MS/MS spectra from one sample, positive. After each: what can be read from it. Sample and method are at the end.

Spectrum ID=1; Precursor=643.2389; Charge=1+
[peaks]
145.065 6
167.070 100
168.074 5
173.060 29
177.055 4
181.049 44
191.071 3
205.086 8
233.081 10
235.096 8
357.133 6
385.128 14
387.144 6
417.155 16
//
Ion C33H39O13+, likely [M+H]+ of C33H38O13; structure open. Class: Furanoid lignans. (p = 0.73). Eluted at 3.6 min.
Assigned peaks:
  417.155 C22H25O8+
  387.144 C21H23O7+
  385.128 C21H21O7+
  357.133 C20H21O6+
  235.096 C13H15O4+
  233.081 C13H13O4+
  205.086 C12H13O3+
  181.049 C9H9O4+
  173.060 C11H9O2+
  167.070 C9H11O3+
  145.065 C10H9O+

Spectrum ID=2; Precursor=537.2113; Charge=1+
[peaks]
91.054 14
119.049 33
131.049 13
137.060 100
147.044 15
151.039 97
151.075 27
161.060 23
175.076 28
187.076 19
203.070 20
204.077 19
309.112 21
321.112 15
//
Ion C30H33O9+, likely [M+H]+ of C30H32O9; structure open. (p = 0.80). Eluted at 3.6 min.
Ranked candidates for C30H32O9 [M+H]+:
  Isolappaol A, COc1cc(CC2COC(=O)C2Cc2cc(OC)c3c(c2)C(CO)C(c2ccc(O)c(OC)c2)O3)ccc1O, p=0.22
  COc1cc(C2Oc3c(OC)cc(C4OCC5C(c6ccc(O)c(OC)c6)OCC45)cc3C2CO)ccc1O, p=0.04
  COc1ccc(C2OCC3C(c4ccc(OC(=O)C=CC5=CC(O)C(O)C=C5)c(OC)c4)OCC23)cc1OC, p=0.03
  none of these, p=0.71
Assigned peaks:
  321.112 C20H17O4+
  309.112 C19H17O4+
  203.070 C12H11O3+
  187.076 C12H11O2+
  175.076 C11H11O2+
  161.060 C10H9O2+
  151.075 C9H11O2+
  151.039 C8H7O3+
  147.044 C9H7O2+
  137.060 C8H9O2+
  131.049 C9H7O+
  119.049 C8H7O+
  91.054 C7H7+

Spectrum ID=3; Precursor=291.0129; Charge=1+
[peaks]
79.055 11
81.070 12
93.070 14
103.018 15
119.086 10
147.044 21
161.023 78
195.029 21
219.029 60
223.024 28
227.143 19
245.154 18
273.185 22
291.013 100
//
Tentative composition C13H7O8+. Eluted at 3.6 min.

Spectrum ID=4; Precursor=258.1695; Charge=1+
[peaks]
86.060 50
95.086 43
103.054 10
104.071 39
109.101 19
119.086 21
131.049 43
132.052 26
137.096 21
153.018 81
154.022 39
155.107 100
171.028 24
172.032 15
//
Tentative composition C13H24NO4+. (p = 0.68). Eluted at 3.7 min.
Assigned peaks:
  155.107 C9H15O2+ loss of C4H9NO2
  137.096 C9H13O+ loss of C4H11NO3
  131.049 C9H7O+ loss of C4H17NO3
  119.086 C9H11+ loss of C4H13NO4
  109.101 C8H13+ loss of C5H11NO4
  104.071 C4H10NO2+ loss of C9H14O2
  103.054 C8H7+ loss of C5H17NO4
  95.086 C7H11+ loss of C6H13NO4
  86.060 C4H8NO+ loss of C9H16O3

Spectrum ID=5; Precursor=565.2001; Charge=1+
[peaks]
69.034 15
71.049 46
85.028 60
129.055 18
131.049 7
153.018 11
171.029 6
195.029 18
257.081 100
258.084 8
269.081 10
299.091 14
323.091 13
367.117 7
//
Low-mass fragments fit 171.029 C7H7O5+, 129.055 C6H9O3+, 85.028 C4H5O2+, 71.049 C4H7O+, 69.034 C4H5O+. Eluted at 3.7 min.

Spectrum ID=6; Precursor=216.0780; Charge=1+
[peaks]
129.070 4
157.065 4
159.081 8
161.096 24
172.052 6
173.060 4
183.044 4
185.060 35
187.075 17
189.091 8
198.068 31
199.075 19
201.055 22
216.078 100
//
Neutral losses: H2O to 198.068. Eluted at 3.8 min.

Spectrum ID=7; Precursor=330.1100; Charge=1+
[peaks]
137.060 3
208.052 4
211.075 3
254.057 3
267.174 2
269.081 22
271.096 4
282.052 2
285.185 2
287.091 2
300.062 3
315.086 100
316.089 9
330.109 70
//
Likely metal adduct ion. (p = 0.59). Eluted at 3.8 min.

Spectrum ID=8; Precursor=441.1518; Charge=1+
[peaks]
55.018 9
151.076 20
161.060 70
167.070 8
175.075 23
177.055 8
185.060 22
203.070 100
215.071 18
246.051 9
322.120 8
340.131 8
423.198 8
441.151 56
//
Tentative composition C24H25O8+. Another ion of the same compound would help confirm this. (p = 0.55). Eluted at 3.8 min.
Assigned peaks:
  441.151 C24H25O8+ precursor
  215.071 C13H11O3+
  203.070 C12H11O3+
  185.060 C12H9O2+
  177.055 C10H9O3+
  175.075 C11H11O2+
  167.070 C9H11O3+
  161.060 C10H9O2+
  151.076 C9H11O2+
  55.018 C3H3O+

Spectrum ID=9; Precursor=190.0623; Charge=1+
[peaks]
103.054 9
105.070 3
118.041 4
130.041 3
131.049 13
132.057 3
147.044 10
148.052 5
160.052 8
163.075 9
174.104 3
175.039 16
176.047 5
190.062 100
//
Likely calcium adduct ion: CaC5H14N2O3+. (p = 0.51). Eluted at 3.8 min.

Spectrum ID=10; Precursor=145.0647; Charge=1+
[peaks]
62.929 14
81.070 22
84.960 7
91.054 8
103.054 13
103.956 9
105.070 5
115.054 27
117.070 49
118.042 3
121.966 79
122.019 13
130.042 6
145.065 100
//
Composition C10H9O+; not identified further. Eluted at 3.9 min.

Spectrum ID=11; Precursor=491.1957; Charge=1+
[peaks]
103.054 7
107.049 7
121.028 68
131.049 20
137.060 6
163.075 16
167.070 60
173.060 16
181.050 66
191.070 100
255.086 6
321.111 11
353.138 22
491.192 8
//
Low-mass fragments fit 167.070 C9H11O3+, 137.060 C8H9O2+, 107.049 C7H7O+, 103.054 C8H7+. Eluted at 3.9 min.

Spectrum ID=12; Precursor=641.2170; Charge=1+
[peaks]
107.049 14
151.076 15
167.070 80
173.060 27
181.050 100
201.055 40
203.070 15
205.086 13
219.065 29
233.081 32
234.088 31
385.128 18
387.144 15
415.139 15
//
Low-mass fragments fit 167.070 C9H11O3+, 151.076 C9H11O2+, 107.049 C7H7O+. Ranked ion formulas (unconfirmed): C28H37N2O15+ (score 0.23, explains 100%). Eluted at 3.9 min.

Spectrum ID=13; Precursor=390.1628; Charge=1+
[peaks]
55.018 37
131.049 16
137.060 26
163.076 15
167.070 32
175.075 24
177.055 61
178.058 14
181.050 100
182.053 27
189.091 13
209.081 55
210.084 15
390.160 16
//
Low-mass fragments fit 167.070 C9H11O3+, 55.018 C3H3O+. Ranked ion formulas (unconfirmed): C17H25N3NaO6+ (score 0.31, explains 97%). Eluted at 3.9 min.

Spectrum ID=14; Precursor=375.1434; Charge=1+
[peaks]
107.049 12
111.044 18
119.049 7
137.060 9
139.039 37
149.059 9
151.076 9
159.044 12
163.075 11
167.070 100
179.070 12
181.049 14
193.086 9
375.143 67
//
Ion C20H23O7+, likely [M+H]+ of C20H22O7; structure open. (p = 0.81). Eluted at 4.1 min.
Assigned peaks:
  375.143 C20H23O7+ precursor
  193.086 C11H13O3+ loss of C9H10O4
  181.049 C9H9O4+ loss of C11H14O3
  179.070 C10H11O3+ loss of C10H12O4
  167.070 C9H11O3+
  163.075 C10H11O2+
  159.044 C10H7O2+
  151.076 C9H11O2+
  149.059 C9H9O2+
  139.039 C7H7O3+
  137.060 C8H9O2+
  119.049 C8H7O+
  111.044 C6H7O2+
  107.049 C7H7O+

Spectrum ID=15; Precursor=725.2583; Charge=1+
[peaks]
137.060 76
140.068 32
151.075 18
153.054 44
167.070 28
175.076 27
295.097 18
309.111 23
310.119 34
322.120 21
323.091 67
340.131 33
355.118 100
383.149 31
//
Ranked ion formulas (unconfirmed): C41H41O12+ (score 0.67, explains 95%). The first would be C41H40O12 as [M+H]+. Assuming C41H41O12+: fragments: 383.149 C22H23O6+, 355.118 C20H19O6+, 323.091 C19H15O5+, 309.111 C19H17O4+, 295.097 C18H15O4+, 175.076 C11H11O2+, 167.070 C9H11O3+, 153.054 C8H9O3+, 151.075 C9H11O2+, 137.060 C8H9O2+. Eluted at 4.1 min.

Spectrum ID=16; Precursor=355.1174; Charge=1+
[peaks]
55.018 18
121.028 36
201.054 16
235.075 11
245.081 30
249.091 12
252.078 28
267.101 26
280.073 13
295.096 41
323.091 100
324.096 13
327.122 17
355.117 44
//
Ion C20H19O6+, likely [M+H]+ of C20H18O6; structure open. (p = 0.75). Eluted at 4.1 min.
Ranked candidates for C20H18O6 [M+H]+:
  COC1=C(c2ccc(O)cc2)C2(CO2)C(OC)(c2ccc(O)cc2)C1=O, p=0.08
  3-Hydroxyterphenyllin, COc1cc(-c2ccc(O)cc2)c(OC)c(O)c1-c1ccc(O)c(O)c1, p=0.03
  none of these, p=0.89
Assigned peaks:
  355.117 C20H19O6+ precursor
  327.122 C19H19O5+ loss of CO
  323.091 C19H15O5+ loss of CH4O
  295.096 C18H15O4+ loss of C2H4O2
  280.073 C17H12O4+•
  267.101 C17H15O3+ loss of C3H4O3
  252.078 C16H12O3+•
  249.091 C17H13O2+ loss of C3H6O4
  245.081 C14H13O4+ loss of C6H6O2
  235.075 C16H11O2+ loss of C4H8O4
  201.054 C12H9O3+ loss of C8H10O3
  121.028 C7H5O2+
  55.018 C3H3O+

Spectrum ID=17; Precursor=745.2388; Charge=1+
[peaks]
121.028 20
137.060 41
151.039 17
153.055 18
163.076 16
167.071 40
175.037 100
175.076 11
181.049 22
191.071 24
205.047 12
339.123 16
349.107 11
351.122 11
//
Low-mass fragments fit 167.071 C9H11O3+, 153.055 C8H9O3+, 137.060 C8H9O2+. Ranked ion formulas (unconfirmed): C45H38NaO9+ (score 0.17, explains 94%). Eluted at 4.1 min.

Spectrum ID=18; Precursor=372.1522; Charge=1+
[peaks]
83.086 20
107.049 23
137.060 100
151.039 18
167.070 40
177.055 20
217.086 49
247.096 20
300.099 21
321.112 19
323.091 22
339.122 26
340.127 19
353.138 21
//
Likely calcium adduct ion: CaC14H28N4O3S+. (p = 0.61). Eluted at 4.1 min.

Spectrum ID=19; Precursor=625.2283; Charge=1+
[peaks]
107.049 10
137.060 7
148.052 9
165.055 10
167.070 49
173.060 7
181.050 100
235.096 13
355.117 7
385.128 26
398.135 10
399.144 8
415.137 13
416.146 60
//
Low-mass fragments fit 167.070 C9H11O3+, 137.060 C8H9O2+, 107.049 C7H7O+. Ranked ion formulas (unconfirmed): C33H37O12+ (score 0.32, explains 94%). Eluted at 4.1 min.

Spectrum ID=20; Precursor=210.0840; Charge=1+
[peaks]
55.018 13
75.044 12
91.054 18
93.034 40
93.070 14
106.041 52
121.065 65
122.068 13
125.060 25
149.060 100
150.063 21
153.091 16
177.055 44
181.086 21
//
Composition C11H13O4+; not identified further. What was isolated is the M+1 isotope of that ion. (p = 0.98). Eluted at 4.2 min.

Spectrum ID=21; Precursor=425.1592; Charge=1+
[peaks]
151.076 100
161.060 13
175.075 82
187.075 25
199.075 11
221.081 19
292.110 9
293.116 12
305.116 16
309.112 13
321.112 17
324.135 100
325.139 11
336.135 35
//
Tentative composition C24H25O7+. (p = 0.63). Eluted at 4.3 min.
Assigned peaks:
  336.135 C21H20O4+•
  324.135 C20H20O4+•
  321.112 C20H17O4+ loss of C4H8O3
  309.112 C19H17O4+ loss of C5H8O3
  305.116 C20H17O3+ loss of C4H8O4
  221.081 C12H13O4+
  199.075 C13H11O2+
  187.075 C12H11O2+
  175.075 C11H11O2+
  161.060 C10H9O2+
  151.076 C9H11O2+

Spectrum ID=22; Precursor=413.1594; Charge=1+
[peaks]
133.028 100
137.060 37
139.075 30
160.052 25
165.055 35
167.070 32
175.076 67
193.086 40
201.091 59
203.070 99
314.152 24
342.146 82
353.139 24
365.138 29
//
Ion C23H25O7+, likely [M+H]+ of C23H24O7; structure open. (p = 0.77). Eluted at 4.3 min.
Assigned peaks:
  365.138 C22H21O5+ loss of CH4O2
  353.139 C21H21O5+ loss of C2H4O2
  342.146 C20H22O5+•
  314.152 C19H22O4+•
  203.070 C12H11O3+
  201.091 C13H13O2+
  193.086 C11H13O3+
  175.076 C11H11O2+
  167.070 C9H11O3+
  165.055 C9H9O3+
  160.052 C10H8O2+•
  139.075 C8H11O2+
  137.060 C8H9O2+
  133.028 C8H5O2+

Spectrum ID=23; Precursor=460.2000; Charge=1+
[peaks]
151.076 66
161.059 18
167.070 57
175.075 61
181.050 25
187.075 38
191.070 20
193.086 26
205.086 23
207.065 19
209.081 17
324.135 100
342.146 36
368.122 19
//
Low-mass fragments fit 167.070 C9H11O3+, 151.076 C9H11O2+. Ranked ion formulas (unconfirmed): C21H34NO8S+ (score 0.31, explains 92%). Eluted at 4.3 min.

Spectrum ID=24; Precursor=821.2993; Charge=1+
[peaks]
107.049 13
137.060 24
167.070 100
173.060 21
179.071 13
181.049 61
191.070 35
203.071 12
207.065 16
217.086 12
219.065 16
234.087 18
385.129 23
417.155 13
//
Tentative composition C43H49O16+. (p = 0.78). Eluted at 4.3 min.
Assigned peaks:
  417.155 C22H25O8+
  385.129 C21H21O7+
  219.065 C12H11O4+
  217.086 C13H13O3+
  207.065 C11H11O4+
  203.071 C12H11O3+
  191.070 C11H11O3+
  181.049 C9H9O4+
  179.071 C10H11O3+
  173.060 C11H9O2+
  167.070 C9H11O3+
  137.060 C8H9O2+
  107.049 C7H7O+

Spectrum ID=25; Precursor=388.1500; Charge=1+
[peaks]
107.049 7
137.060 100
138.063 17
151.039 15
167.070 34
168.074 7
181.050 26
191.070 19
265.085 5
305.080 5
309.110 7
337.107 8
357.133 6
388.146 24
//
Ranked ion formulas (unconfirmed): C19H22N3O6+ (score 0.59, explains 93%). The first would be C19H21N3O6 as [M+H]+. Assuming C19H22N3O6+: fragment formulas: 191.070 C11H11O3+, 181.050 C9H9O4+, 167.070 C9H11O3+, 151.039 C8H7O3+, 137.060 C8H9O2+, 107.049 C7H7O+. Eluted at 4.3 min.

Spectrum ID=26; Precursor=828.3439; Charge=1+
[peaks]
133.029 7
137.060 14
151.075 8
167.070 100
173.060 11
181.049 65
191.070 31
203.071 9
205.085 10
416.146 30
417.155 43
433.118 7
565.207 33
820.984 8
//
Tentatively COc1cc(C(O)C(CO)Oc2c(OC)cc(C3OCC4C(c5cc(OC)c(OC(CO)C(O)c6ccc(O)c(OC)c6)c(OC)c5)OCC34)cc2OC)ccc1O or a related isomer (C42H50O16, [M+NH4]+). (p = 0.52). Eluted at 4.3 min.
Ranked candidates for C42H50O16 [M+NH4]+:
  COc1cc(C(O)C(CO)Oc2ccc(C(O)C(CO)Oc3c(OC)cc(C4OCC5C(c6cc(OC)c(O)c(OC)c6)OCC45)cc3OC)cc2OC)ccc1O, p=0.20
  COc1cc(C(O)C(CO)Oc2c(OC)cc(C3OCC4C(c5cc(OC)c(OC(CO)C(O)c6ccc(O)c(OC)c6)c(OC)c5)OCC34)cc2OC)ccc1O, p=0.07
  Phyllostadimer A, COc1cc(C(O)C2COC(c3cc(OC)c(O)c(OC)c3)C(C3COC(C(O)c4ccc(O)c(OC)c4)COC3c3cc(OC)c(O)c(OC)c3)CO2)ccc1O, p=0.03
  none of these, p=0.70
Assigned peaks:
  565.207 C31H33O10+
  433.118 C14H25O15+
  417.155 C22H25O8+
  416.146 C22H24O8+•
  205.085 C12H13O3+
  203.071 C12H11O3+
  191.070 C11H11O3+
  181.049 C9H9O4+
  173.060 C11H9O2+
  167.070 C9H11O3+
  151.075 C9H11O2+
  137.060 C8H9O2+
  133.029 C8H5O2+

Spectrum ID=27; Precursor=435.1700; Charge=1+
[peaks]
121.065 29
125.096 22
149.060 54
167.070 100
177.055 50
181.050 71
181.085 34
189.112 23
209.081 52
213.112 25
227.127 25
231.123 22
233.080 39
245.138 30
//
Low-mass fragments fit 167.070 C9H11O3+, 125.096 C8H13O+, 121.065 C8H9O+. Eluted at 4.3 min.

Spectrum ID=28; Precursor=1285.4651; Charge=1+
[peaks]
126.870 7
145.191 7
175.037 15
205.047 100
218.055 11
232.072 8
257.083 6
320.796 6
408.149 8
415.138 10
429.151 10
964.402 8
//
Tentative composition C66H77O26+. Another ion of the same compound would help confirm this. Much of the strong signal is not assigned to this ion. Eluted at 4.3 min.

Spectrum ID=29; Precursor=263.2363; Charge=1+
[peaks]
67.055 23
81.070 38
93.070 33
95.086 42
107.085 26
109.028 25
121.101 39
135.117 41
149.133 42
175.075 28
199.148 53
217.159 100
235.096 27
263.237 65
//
Composition C18H31O+; not identified further. (p = 0.99). Eluted at 4.4 min.
Assigned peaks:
  263.237 C18H31O+ precursor
  149.133 C11H17+ loss of C7H14O
  135.117 C10H15+ loss of C8H16O
  121.101 C9H13+ loss of C9H18O
  107.085 C8H11+ loss of C10H20O
  95.086 C7H11+ loss of C11H20O
  93.070 C7H9+ loss of C11H22O
  81.070 C6H9+ loss of C12H22O
  67.055 C5H7+ loss of C13H24O

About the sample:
Acquired on: Q Exactive
Preparation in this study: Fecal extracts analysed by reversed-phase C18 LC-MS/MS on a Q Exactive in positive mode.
Run type: medium control
Study: ONR Primary - Rat - fecal
